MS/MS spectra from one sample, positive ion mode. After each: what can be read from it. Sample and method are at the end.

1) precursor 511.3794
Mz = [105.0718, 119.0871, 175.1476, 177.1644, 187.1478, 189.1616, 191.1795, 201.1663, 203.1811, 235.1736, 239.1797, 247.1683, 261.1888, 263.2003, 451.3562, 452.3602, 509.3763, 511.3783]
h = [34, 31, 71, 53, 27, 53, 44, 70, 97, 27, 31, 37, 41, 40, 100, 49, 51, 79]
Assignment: Fragments: 451.3562 C31H47O2+, 175.1476 C13H19+. Ion formula probably C33H51O4+. Observed at 483 s.

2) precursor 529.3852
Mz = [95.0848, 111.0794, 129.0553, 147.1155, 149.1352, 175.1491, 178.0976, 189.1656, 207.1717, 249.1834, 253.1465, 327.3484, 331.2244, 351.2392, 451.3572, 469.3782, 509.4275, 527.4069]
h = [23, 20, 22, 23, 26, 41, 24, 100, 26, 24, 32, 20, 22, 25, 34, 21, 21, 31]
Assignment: Ion formula probably C33H53O5+. This scan alone may not settle the call. Some main peaks are unassigned, so the spectrum may be mixed. Observed at 485 s.

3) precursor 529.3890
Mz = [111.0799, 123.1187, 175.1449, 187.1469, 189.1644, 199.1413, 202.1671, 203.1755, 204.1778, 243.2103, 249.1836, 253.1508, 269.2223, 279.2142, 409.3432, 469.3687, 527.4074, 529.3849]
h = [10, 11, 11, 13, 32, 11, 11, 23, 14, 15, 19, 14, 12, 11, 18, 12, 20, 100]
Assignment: Ion formula probably C33H53O5+. Observed at 483 s.

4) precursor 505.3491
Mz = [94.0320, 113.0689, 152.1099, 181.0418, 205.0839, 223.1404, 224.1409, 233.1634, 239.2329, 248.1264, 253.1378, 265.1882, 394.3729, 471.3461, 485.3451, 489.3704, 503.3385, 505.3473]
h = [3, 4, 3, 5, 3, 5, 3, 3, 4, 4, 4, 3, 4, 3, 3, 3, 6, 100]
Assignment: Ion formula probably C30H49O6+. This scan alone may not settle the call. Observed at 485 s.

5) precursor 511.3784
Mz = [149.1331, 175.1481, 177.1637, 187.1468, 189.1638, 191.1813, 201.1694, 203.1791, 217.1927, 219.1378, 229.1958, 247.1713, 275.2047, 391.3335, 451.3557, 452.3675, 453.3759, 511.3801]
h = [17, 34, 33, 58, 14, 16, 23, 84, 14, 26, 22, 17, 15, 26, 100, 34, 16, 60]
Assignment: Fragments: 451.3557 C31H47O2+, 203.1791 C15H23+, 187.1468 C14H19+, 175.1481 C13H19+. Ion formula probably C33H51O4+. Class: Prenol lipids. Observed at 481 s.

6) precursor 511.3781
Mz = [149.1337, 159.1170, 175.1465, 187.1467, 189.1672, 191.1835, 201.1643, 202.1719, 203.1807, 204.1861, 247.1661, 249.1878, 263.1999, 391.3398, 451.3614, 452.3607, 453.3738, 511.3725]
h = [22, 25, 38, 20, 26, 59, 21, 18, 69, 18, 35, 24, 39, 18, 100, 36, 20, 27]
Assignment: Peaks explained: 263.1999 C17H27O2+, 203.1807 C15H23+, 175.1465 C13H19+. The ion is C33H51O4+. Observed at 484 s.

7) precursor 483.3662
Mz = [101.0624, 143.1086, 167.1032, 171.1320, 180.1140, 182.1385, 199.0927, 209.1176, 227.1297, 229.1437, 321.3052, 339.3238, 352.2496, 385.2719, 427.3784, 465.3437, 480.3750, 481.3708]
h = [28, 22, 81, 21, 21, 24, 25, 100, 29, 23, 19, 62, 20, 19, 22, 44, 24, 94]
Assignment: Ion formula probably C28H51O6+. This scan alone may not settle the call. Some main peaks are unassigned, so the spectrum may be mixed. Observed at 486 s.

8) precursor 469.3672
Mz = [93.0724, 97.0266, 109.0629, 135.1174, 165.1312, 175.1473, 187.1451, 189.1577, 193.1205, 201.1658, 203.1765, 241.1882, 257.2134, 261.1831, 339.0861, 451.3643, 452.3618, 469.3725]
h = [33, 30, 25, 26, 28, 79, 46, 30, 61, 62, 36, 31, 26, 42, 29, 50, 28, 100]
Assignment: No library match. Formula: undetermined. Low-mass fragments fit 135.1174 C10H15+. Observed at 484 s.

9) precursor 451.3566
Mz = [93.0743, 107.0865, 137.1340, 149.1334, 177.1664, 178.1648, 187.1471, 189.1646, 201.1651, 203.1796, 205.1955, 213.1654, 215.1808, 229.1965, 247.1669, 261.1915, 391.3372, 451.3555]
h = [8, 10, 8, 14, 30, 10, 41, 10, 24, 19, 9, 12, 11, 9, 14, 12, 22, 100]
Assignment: Fragment formulas: 391.3372 C29H43+, 247.1669 C16H23O2+, 215.1808 C16H23+, 203.1796 C15H23+, 187.1471 C14H19+, 149.1334 C11H17+. The ion is C31H47O2+. Observed at 483 s.

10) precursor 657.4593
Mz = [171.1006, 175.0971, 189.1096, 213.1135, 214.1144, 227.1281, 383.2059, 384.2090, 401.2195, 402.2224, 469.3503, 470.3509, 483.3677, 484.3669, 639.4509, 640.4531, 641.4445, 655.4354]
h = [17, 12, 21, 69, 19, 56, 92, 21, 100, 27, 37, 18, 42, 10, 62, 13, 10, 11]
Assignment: Ion formula probably C36H65O10+. Observed at 484 s.

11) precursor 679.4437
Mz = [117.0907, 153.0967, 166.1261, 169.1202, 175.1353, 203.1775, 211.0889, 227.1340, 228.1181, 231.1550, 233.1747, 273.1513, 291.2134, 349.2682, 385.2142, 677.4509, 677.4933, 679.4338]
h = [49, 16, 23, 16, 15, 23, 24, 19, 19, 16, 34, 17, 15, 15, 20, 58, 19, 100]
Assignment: Ion formula probably C36H64NaO10+. This ion alone may not settle the call. Observed at 487 s.

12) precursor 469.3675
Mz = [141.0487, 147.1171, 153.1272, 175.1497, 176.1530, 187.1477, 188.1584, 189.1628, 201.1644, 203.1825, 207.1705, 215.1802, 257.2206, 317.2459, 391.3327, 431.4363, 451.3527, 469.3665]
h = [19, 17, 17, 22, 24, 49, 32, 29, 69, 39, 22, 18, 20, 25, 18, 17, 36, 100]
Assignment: The ion is C31H49O3+. Observed at 481 s.

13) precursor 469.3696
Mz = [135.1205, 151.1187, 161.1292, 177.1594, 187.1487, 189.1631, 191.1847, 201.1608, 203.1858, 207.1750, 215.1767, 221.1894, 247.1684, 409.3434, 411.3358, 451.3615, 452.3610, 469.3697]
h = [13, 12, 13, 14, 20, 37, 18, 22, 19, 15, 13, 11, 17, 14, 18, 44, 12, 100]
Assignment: Main product ions: 247.1684 C16H23O2+, 189.1631 C14H21+, 187.1487 C14H19+. Ion formula probably C31H49O3+. Observed at 483 s.

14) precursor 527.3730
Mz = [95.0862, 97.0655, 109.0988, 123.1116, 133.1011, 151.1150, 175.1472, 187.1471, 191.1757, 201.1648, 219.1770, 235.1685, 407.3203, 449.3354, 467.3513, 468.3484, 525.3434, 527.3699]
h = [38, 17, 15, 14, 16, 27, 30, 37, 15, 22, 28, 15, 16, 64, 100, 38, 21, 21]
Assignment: Fragment formulas: 467.3513 C31H47O3+, 95.0862 C7H11+. Ion formula probably C33H51O5+. Observed at 478 s.

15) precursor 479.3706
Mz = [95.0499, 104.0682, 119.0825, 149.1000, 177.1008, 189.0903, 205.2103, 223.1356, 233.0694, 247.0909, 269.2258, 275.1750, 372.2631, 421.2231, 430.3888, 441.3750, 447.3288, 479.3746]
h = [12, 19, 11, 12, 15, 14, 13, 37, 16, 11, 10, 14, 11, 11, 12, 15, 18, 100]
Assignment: Ion formula probably C29H51O5+. This scan alone may not settle the call. Some main peaks are unassigned, so the spectrum may be mixed. Observed at 480 s.

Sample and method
Instrument: maXis
Run type: blank
Project: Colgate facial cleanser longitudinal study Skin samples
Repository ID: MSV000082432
